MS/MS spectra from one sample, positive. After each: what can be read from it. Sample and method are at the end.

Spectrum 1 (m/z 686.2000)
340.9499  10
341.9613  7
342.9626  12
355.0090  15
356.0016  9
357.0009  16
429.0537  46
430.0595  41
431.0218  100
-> Likely siloxane background ion. This scan alone may not settle the call. RT 21.5 min.

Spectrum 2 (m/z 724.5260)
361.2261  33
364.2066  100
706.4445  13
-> Tentative composition C41H75NO7P+. RT 20.2 min.

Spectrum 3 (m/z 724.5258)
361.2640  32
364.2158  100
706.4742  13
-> The ion is C41H75NO7P+. This scan alone may not settle the call. RT 20.0 min.
Assigned peaks: m/z 364.2158 C21H33O3P+•

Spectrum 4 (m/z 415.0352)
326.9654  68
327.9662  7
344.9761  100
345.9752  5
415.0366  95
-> Likely inorganic or metal-containing ion. RT 18.5 min.

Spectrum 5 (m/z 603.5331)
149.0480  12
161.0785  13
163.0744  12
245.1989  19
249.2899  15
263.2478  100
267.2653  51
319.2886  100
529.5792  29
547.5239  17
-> Tentative composition C39H71O4+. This scan alone may not settle the call. Some main peaks are unassigned, so the spectrum may be mixed. RT 21.2 min.

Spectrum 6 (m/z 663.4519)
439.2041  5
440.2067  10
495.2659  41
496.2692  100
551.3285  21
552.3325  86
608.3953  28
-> Likely Tris(2,4-di-tert-butylphenyl)phosphate, CC(C)(C)c1ccc(OP(=O)(Oc2ccc(C(C)(C)C)cc2C(C)(C)C)Oc2ccc(C(C)(C)C)cc2C(C)(C)C)c(C(C)(C)C)c1 (C42H63O4P, [M+H]+). RT 21.0 min.

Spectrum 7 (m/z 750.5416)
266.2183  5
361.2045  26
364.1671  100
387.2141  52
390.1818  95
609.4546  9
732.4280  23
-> The ion is C43H77NO7P+. Class: Glycerophospholipids. This scan alone may not settle the call. RT 20.1 min.
Assigned peaks: m/z 361.2045 C24H27NO2+•; m/z 364.1671 C19H27NO4P+; m/z 390.1818 C21H29NO4P+

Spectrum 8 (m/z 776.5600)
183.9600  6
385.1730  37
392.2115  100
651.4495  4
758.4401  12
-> The ion is C45H79NO7P+. Class: Glycerophospholipids. This scan alone may not settle the call. RT 21.4 min.
Assigned peaks: m/z 392.2115 C22H33O4P+•

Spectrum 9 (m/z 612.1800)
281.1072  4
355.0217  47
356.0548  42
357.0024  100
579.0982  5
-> Likely siloxane background ion. This scan alone may not settle the call. RT 20.3 min.

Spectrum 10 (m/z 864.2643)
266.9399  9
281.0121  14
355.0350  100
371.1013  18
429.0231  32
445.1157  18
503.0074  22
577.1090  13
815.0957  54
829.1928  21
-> Likely siloxane background ion. This scan alone may not settle the call. RT 18.7 min.

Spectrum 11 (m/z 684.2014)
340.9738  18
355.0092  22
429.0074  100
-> Likely siloxane background ion. This scan alone may not settle the call. RT 21.4 min.

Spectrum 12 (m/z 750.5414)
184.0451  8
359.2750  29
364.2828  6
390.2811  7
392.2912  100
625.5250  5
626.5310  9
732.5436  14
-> The ion is C43H77NO7P+. Class: Glycerophospholipids. This scan alone may not settle the call. RT 20.7 min.
Assigned peaks: m/z 392.2912 C20H43NO4P+

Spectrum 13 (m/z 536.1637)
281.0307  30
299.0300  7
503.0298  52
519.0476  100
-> Likely siloxane background ion. This scan alone may not settle the call. RT 18.5 min.

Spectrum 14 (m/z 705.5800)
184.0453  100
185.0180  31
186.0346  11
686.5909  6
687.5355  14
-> Tentative composition C40H82O7P+. This scan alone may not settle the call. RT 18.3 min.

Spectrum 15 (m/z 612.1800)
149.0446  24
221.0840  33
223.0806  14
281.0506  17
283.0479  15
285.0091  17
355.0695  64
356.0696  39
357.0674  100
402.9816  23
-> Low-mass fragments fit 149.0446 C5H9O5+. No formula scored well. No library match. RT 20.3 min.

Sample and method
Organism or sample type: Homo sapiens
Acquired on: LTQ Velos ETD
Material: blood plasma
Clinical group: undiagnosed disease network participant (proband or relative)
Method: LC-MS/MS lipidomics, positive mode
Study: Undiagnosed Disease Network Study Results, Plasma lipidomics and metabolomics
